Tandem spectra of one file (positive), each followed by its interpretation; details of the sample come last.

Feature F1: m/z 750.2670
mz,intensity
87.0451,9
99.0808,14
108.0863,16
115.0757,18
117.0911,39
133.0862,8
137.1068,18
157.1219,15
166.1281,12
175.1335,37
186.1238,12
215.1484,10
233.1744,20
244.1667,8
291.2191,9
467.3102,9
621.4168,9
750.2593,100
By mass alone: 115.0757 C6H11O2+, 99.0808 C6H11O+, 87.0451 C4H7O2+. Formula: undetermined. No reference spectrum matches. RT = 452 s

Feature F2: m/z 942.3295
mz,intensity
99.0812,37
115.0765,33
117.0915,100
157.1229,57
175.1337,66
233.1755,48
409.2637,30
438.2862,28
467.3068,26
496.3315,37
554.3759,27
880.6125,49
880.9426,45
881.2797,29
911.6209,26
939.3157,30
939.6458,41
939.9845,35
By mass alone: 117.0915 C6H13O2+, 115.0765 C6H11O2+, 99.0812 C6H11O+. Formula: undetermined. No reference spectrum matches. RT = 455 s

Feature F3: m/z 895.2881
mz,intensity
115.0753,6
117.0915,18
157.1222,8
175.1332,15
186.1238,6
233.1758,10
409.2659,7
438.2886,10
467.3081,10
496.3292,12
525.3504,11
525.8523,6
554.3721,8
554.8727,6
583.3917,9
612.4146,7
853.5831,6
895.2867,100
By mass alone: 117.0915 C6H13O2+. Formula: undetermined. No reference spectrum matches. RT = 448 s

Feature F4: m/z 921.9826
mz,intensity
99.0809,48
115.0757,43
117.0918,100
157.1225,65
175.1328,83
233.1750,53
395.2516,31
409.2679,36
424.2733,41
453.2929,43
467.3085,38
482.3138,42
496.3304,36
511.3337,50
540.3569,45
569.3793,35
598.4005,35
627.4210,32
By mass alone: 117.0918 C6H13O2+, 99.0809 C6H11O+. Formula: undetermined. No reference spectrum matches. RT = 454 s

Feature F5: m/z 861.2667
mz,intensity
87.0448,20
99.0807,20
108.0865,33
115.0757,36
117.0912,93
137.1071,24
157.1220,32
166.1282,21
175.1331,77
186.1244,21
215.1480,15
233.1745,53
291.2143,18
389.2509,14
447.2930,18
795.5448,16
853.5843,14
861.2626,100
By mass alone: 137.1071 C8H13N2+, 115.0757 C6H11O2+, 99.0807 C6H11O+, 87.0448 C4H7O2+. Formula: undetermined. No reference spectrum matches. RT = 457 s

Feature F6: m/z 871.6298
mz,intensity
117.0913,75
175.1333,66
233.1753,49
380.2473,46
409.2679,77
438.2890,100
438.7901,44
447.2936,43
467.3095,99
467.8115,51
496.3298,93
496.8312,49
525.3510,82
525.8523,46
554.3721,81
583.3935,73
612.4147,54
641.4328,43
Formula: undetermined. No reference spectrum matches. RT = 443 s

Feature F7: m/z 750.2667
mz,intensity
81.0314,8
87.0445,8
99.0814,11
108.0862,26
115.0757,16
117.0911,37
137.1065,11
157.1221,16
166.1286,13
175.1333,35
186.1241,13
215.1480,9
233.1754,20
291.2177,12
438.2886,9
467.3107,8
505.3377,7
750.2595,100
By mass alone: 99.0814 C6H11O+, 87.0445 C4H7O2+. Formula: undetermined. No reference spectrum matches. RT = 453 s

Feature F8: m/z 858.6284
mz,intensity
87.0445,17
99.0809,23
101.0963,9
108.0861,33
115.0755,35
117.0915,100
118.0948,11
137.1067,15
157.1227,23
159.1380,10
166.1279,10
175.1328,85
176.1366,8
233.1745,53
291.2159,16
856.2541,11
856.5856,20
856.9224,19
By mass alone: 117.0915 C6H13O2+, 99.0809 C6H11O+, 87.0445 C4H7O2+. Formula: undetermined. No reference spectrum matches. RT = 448 s

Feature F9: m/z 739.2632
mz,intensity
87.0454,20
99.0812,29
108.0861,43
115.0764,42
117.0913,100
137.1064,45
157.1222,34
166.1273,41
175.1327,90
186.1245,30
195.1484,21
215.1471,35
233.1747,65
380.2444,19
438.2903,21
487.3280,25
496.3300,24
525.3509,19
By mass alone: 115.0764 C6H11O2+, 99.0812 C6H11O+. Formula: undetermined. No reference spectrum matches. RT = 456 s

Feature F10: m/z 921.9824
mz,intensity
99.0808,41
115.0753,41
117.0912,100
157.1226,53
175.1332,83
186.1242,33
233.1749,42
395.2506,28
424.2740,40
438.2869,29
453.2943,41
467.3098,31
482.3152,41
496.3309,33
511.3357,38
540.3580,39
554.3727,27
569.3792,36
By mass alone: 99.0808 C6H11O+. Formula: undetermined. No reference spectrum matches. RT = 458 s

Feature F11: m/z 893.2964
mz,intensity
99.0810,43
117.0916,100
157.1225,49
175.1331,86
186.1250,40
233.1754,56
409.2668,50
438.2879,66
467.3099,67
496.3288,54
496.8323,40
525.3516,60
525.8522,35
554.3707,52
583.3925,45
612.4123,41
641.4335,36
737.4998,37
By mass alone: 117.0916 C6H13O2+, 99.0810 C6H11O+. Formula: undetermined. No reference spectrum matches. RT = 449 s

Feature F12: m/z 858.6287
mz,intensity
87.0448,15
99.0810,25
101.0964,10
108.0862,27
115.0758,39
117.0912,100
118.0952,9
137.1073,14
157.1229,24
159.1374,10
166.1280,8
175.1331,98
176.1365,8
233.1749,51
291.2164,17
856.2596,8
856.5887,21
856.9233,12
By mass alone: 137.1073 C8H13N2+, 115.0758 C6H11O2+, 101.0964 C6H13O+, 99.0810 C6H11O+, 87.0448 C4H7O2+. Formula: undetermined. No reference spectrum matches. RT = 446 s

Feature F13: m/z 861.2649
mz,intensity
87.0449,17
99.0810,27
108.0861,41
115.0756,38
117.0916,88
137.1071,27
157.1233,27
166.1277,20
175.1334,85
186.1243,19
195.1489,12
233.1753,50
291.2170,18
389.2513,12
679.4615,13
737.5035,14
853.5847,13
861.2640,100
By mass alone: 137.1071 C8H13N2+, 117.0916 C6H13O2+, 99.0810 C6H11O+, 87.0449 C4H7O2+. Formula: undetermined. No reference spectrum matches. RT = 455 s

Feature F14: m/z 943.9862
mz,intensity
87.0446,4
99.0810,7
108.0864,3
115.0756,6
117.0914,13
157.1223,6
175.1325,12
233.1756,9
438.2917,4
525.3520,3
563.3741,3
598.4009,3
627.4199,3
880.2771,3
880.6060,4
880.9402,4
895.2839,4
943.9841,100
By mass alone: 117.0914 C6H13O2+, 99.0810 C6H11O+, 87.0446 C4H7O2+. Formula: undetermined. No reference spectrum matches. RT = 440 s

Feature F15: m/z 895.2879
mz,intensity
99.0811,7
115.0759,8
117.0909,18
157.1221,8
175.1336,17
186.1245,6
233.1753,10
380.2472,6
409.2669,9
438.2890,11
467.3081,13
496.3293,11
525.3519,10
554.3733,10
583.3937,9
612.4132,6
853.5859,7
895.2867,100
By mass alone: 115.0759 C6H11O2+, 99.0811 C6H11O+. Formula: undetermined. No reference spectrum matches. RT = 444 s

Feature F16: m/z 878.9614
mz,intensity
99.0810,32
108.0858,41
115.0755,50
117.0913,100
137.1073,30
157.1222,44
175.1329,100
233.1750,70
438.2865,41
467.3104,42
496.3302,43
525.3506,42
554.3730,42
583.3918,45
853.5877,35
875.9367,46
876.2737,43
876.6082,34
By mass alone: 137.1073 C8H13N2+, 99.0810 C6H11O+. Formula: undetermined. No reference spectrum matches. RT = 440 s

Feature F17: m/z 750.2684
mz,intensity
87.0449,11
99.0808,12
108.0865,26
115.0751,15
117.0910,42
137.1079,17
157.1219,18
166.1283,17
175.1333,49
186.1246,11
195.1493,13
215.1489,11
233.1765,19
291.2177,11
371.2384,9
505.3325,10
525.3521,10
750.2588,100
By mass alone: 137.1079 C8H13N2+, 99.0808 C6H11O+, 87.0449 C4H7O2+. Formula: undetermined. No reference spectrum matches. RT = 443 s

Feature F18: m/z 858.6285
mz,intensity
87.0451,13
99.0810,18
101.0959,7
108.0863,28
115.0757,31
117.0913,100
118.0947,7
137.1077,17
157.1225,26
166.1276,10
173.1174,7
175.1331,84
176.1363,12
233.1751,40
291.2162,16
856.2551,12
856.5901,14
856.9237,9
By mass alone: 137.1077 C8H13N2+, 115.0757 C6H11O2+, 99.0810 C6H11O+, 87.0451 C4H7O2+. Formula: undetermined. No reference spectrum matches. RT = 445 s

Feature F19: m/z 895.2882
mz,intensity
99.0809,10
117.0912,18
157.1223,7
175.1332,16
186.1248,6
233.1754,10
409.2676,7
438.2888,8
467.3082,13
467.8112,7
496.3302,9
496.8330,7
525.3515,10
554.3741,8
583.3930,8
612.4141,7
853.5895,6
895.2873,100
By mass alone: 99.0809 C6H11O+. Formula: undetermined. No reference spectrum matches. RT = 446 s

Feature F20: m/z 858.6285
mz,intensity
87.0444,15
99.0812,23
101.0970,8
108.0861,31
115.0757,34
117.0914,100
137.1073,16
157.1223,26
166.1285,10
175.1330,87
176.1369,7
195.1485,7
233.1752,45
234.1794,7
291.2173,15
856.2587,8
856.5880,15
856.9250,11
By mass alone: 137.1073 C8H13N2+, 117.0914 C6H13O2+, 115.0757 C6H11O2+, 101.0970 C6H13O+, 99.0812 C6H11O+, 87.0444 C4H7O2+. Formula: undetermined. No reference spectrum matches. RT = 441 s

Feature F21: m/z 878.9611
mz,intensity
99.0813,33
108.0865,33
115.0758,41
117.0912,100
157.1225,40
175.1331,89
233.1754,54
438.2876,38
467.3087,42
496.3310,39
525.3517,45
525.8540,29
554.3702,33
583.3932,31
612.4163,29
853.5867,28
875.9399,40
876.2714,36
By mass alone: 115.0758 C6H11O2+, 99.0813 C6H11O+. Formula: undetermined. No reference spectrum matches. RT = 443 s

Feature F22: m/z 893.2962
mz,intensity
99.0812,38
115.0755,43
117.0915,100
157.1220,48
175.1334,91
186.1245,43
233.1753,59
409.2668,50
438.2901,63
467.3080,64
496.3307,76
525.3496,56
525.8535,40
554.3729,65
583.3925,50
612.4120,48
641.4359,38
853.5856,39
By mass alone: 117.0915 C6H13O2+, 99.0812 C6H11O+. Formula: undetermined. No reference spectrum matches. RT = 452 s

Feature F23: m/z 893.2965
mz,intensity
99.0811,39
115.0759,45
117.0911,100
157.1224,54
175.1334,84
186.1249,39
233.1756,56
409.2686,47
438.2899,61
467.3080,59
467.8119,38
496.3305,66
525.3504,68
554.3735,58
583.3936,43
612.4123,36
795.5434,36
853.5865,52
By mass alone: 115.0759 C6H11O2+, 99.0811 C6H11O+. Formula: undetermined. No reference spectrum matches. RT = 447 s

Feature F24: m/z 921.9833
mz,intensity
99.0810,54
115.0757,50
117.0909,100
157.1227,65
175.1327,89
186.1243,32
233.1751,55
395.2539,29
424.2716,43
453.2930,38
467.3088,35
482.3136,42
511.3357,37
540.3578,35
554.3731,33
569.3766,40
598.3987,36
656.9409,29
By mass alone: 99.0810 C6H11O+. Formula: undetermined. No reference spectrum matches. RT = 451 s

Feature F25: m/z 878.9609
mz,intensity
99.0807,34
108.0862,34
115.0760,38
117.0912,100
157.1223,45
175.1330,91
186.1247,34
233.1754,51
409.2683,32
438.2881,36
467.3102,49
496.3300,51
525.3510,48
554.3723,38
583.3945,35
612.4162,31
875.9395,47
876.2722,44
By mass alone: 115.0760 C6H11O2+, 99.0807 C6H11O+. Formula: undetermined. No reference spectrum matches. RT = 446 s

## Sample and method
Instrument: impact HD
Sample metadata: run type: blank
Project: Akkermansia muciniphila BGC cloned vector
Keywords: Gut microbiome, Akkermansia muciniphila
